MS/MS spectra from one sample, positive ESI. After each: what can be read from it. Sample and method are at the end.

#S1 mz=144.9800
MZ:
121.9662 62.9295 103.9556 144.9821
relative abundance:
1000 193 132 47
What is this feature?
Likely inorganic or metal-containing ion. A better scan would help confirm this. Estimated probability 0.78. It comes off at 616 s.

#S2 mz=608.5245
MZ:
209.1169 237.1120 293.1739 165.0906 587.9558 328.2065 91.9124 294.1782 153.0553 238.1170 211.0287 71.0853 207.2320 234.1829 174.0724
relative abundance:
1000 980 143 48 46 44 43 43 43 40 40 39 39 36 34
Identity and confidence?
Best ion formula, uncertain: C37H70NO5+. Estimated probability 0.59. It comes off at 616 s.
Peaks:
  293.1739 C17H25O4+
  237.1120 C13H17O4+
  209.1169 C12H17O3+
  165.0906 C10H13O2+
  153.0553 C8H9O3+

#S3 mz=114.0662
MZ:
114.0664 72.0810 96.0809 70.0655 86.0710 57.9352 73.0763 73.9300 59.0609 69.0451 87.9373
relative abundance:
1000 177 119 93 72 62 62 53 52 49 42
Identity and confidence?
Likely formula C4H7N3O ([M+H]+, ion C4H8N3O+). It comes off at 619 s.

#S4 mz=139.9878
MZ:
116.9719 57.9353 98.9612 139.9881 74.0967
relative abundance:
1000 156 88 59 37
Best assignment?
Likely inorganic or metal-containing ion. A better scan would help confirm this. Estimated probability 0.77. It comes off at 622 s.

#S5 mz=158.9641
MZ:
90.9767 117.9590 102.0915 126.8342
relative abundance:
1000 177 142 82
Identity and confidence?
Likely inorganic or metal-containing ion. Estimated probability 0.80. It comes off at 625 s.

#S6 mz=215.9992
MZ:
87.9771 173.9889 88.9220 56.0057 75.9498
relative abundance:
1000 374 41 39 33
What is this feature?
Likely inorganic or metal-containing ion. Estimated probability 0.65. It comes off at 626 s.

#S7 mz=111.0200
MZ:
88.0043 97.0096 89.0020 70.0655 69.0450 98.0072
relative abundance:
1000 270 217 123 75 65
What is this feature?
Not annotated. It comes off at 632 s.

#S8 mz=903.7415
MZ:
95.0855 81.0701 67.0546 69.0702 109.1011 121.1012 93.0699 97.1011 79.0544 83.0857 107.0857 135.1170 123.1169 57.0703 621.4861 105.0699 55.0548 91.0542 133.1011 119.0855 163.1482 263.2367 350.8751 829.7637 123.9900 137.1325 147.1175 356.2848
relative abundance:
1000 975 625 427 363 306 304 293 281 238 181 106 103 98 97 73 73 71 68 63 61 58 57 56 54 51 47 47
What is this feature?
Likely formula C57H100O6 ([M+Na]+, ion C57H100NaO6+). Likely class: Glycerolipids. Estimated probability 0.89. It comes off at 635 s.
Peaks:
  263.2367 C18H31O+
  163.1482 C12H19+
  147.1175 C11H15+
  137.1325 C10H17+
  135.1170 C10H15+
  133.1011 C10H13+
  123.1169 C9H15+
  121.1012 C9H13+
  119.0855 C9H11+
  109.1011 C8H13+
  107.0857 C8H11+
  105.0699 C8H9+
  97.1011 C7H13+
  95.0855 C7H11+
  93.0699 C7H9+
  91.0542 C7H7+
  83.0857 C6H11+
  81.0701 C6H9+
  79.0544 C6H7+
  69.0702 C5H9+
  67.0546 C5H7+
  57.0703 C4H9+
  55.0548 C4H7+

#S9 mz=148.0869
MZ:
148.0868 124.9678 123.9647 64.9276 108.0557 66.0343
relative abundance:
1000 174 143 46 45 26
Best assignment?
Composition C8H10N3+; not identified further. A better scan would help confirm this. It comes off at 636 s.

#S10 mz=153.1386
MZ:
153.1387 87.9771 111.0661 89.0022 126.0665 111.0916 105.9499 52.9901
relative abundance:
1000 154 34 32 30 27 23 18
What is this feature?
Best ion formula, uncertain: C9H17N2+. A better scan would help confirm this. It comes off at 637 s.

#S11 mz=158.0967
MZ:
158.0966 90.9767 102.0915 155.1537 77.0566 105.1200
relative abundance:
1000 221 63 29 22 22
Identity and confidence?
Likely inorganic or metal-containing ion. A better scan would help confirm this. Estimated probability 0.73. It comes off at 640 s.

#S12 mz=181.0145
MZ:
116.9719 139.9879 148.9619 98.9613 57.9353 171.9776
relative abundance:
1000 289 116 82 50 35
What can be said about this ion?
Likely inorganic or metal-containing ion. Estimated probability 0.80. It comes off at 642 s.

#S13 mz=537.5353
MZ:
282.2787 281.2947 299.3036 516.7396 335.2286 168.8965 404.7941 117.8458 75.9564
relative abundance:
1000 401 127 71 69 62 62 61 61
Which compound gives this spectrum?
Tentatively N-[2-(hexadecanoylamino)ethyl]hexadecanamide, CCCCCCCCCCCCCCCC(=O)NCCNC(=O)CCCCCCCCCCCCCCC or a related isomer (C34H68N2O2, [M+H]+). Likely class: Fatty Acyls. A better scan would help confirm this. Estimated probability 0.51. It comes off at 644 s.
Chance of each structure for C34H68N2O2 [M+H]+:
  N-[2-(hexadecanoylamino)ethyl]hexadecanamide, CCCCCCCCCCCCCCCC(=O)NCCNC(=O)CCCCCCCCCCCCCCC 51%
  something else 49%
Peaks:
  282.2787 C18H36NO+
  281.2947 C18H37N2+

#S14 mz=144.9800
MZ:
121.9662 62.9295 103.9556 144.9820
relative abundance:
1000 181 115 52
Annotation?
Likely inorganic or metal-containing ion. A better scan would help confirm this. Estimated probability 0.76. It comes off at 646 s.

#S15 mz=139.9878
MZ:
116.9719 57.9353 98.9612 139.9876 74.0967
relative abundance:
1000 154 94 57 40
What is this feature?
Likely inorganic or metal-containing ion. Estimated probability 0.80. It comes off at 652 s.

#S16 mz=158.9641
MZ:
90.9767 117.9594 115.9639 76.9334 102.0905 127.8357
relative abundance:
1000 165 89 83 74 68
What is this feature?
Likely inorganic or metal-containing ion. Estimated probability 0.80. It comes off at 658 s.

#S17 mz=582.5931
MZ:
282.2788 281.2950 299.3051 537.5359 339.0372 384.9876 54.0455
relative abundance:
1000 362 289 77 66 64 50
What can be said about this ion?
Tentatively N-[2-(hexadecanoylamino)ethyl]octadecanamide, CCCCCCCCCCCCCCCCCC(=O)NCCNC(=O)CCCCCCCCCCCCCCC or a related isomer (C36H72N2O2, [M+NH4]+). Estimated probability 0.65. It comes off at 662 s.
Chance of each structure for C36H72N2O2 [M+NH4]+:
  N-[2-(hexadecanoylamino)ethyl]octadecanamide, CCCCCCCCCCCCCCCCCC(=O)NCCNC(=O)CCCCCCCCCCCCCCC 65%
  something else 35%
Peaks:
  537.5359 C34H69N2O2+ (C2H7N lost)
  299.3051 C18H39N2O+
  282.2788 C18H36NO+
  281.2950 C18H37N2+

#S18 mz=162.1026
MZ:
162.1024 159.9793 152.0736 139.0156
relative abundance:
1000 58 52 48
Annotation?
Best ion formula, uncertain: C9H12N3+. It comes off at 665 s.

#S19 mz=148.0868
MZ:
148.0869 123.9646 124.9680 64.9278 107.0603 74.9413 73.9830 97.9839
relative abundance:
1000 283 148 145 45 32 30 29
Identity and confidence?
Best ion formula, uncertain: C8H10N3+. It comes off at 667 s.

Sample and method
Sample origin: Mus musculus
MS platform: Q Exactive
Preparation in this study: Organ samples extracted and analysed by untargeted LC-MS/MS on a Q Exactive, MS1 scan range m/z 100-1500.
Run details: sex: female
Study: ABX 3D Mouse Plates 22-28
